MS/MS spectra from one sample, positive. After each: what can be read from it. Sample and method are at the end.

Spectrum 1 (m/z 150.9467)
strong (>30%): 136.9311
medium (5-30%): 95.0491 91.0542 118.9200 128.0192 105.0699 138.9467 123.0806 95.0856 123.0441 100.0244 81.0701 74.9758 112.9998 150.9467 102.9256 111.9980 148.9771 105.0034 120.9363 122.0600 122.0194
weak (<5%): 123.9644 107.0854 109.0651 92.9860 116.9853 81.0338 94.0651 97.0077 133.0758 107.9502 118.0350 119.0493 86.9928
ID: Mass differences fit CH4O to 118.9200. RT 334 s.

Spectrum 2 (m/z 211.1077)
strong (>30%): 211.1078 [C10H15N2O3+ (precursor)] 70.0654 [C4H8N+]
medium (5-30%): 114.0550 [C5H8NO2+] 86.0601 [C4H8NO+] 172.9522 98.0601 [C5H8NO+] 187.9161
weak (<5%): 205.9256 188.9241 180.9374 190.9628 186.9685 154.9416 148.9768 204.9784 86.0965
ID: Tentatively Cyclic-Pro-hyp, O=C1C2CC(O)CN2C(=O)C2CCCN12 or a related isomer (C10H14N2O3, [M+H]+). This scan alone may not settle the call. Estimated probability 0.56. RT 335 s.
Structure candidates for C10H14N2O3 [M+H]+, most likely first: Cyclic-Pro-hyp, O=C1C2CC(O)CN2C(=O)C2CCCN12: 0.56; not listed: 0.44

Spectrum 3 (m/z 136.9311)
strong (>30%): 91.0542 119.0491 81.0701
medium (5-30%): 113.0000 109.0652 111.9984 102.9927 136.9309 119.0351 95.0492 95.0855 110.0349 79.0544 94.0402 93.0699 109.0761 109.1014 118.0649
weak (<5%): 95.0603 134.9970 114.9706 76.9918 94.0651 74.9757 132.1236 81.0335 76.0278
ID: Unassigned. RT 330 s.

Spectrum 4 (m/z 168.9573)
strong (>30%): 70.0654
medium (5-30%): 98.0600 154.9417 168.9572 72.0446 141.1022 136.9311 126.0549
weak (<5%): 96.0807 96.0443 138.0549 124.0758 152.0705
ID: Likely metal adduct ion. This scan alone may not settle the call. Estimated probability 0.82. RT 333 s.

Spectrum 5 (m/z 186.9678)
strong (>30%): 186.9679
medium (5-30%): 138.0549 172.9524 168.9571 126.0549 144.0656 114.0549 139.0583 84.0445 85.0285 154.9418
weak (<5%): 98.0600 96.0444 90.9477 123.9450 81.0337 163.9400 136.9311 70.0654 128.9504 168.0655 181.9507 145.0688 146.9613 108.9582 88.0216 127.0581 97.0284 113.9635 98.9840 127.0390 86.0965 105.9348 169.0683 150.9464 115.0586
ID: Likely inorganic or metal-containing ion. This scan alone may not settle the call. Estimated probability 0.78. RT 334 s.

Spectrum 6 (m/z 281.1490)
strong (>30%): 281.1492 [C14H21N2O4+ (precursor)]
medium (5-30%): 235.1439 [C13H19N2O2+] 186.9679 134.0600 [C8H8NO+] 204.9785 120.0807 [C8H10N+]
weak (<5%): 107.0492 [C7H7O+] 176.0706 [C10H10NO2+] 172.9523 266.9339 133.0649 [C9H9O+] 168.9573 148.0756 [C9H10NO+] 235.1170 147.0441 [C9H7O2+] 248.9229 262.9384 263.1094 154.9418 190.9633 105.0700 [C8H9+] 152.0706 [C8H10NO2+] 104.0526 84.0445 91.0542 136.9312 103.0541 131.0489
ID: Ion formula probably C14H21N2O4+. This scan alone may not settle the call. Estimated probability 0.86. RT 333 s.
Structure candidates for C14H20N2O4 [M+H]+, most likely first: CCC(C)C(N=Cc1c(CO)cnc(C)c1O)C(=O)O: 0.14; not listed: 0.86

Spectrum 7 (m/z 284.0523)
strong (>30%): 126.0549 [C6H8NO2+] 168.0656 206.0213 [C6H9NO5P+] 108.0443 [C6H6NO+]
medium (5-30%): 150.0550 [C8H8NO2+] 98.0600 [C5H8NO+] 138.0549 [C7H8NO2+] 84.0445 [C4H6NO+] 248.0316 [C8H11NO6P+] 109.0284 [C6H5O2+] 284.0547 [C8H15NO8P+ (precursor)] 140.9947 [C2H6O5P+] 81.0336 [C5H5O+] 80.0496 [C5H6N+] 96.0443 [C5H6NO+]
weak (<5%): 144.0655 [C6H10NO3+] 124.0393 [C6H6NO2+] 98.9842 [H4O4P+] 223.0297 127.0388 122.0604 186.0758
ID: Likely N-Acetyl-D-Glucosamine 6-Phosphate, CC(=O)NC1C(O)OC(COP(=O)(O)O)C(O)C1O (C8H16NO9P, [M+H-H2O]+). Estimated probability 0.77. RT 335 s.
Structure candidates for C8H16NO9P [M+H-H2O]+, most likely first: N-Acetyl-D-Glucosamine 6-Phosphate, CC(=O)NC1C(O)OC(COP(=O)(O)O)C(O)C1O: 0.77; not listed: 0.23

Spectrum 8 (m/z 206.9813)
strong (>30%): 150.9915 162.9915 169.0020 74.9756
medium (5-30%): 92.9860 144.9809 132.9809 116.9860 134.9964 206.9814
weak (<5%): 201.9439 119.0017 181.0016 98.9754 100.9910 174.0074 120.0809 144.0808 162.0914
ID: Probably not a sample metabolite as such: calcium adduct ion, CaC4H7O7+. Estimated probability 0.95. RT 326 s.

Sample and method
Species: Ampelomyces
Acquired on: Q Exactive
Run details: extract: methanol-water (1:1); time: 1 month; method: Scherzo column, positive ESI, Q Exactive; material: fungal Mycelia
Project: Tomato Endophyte Positive Mode
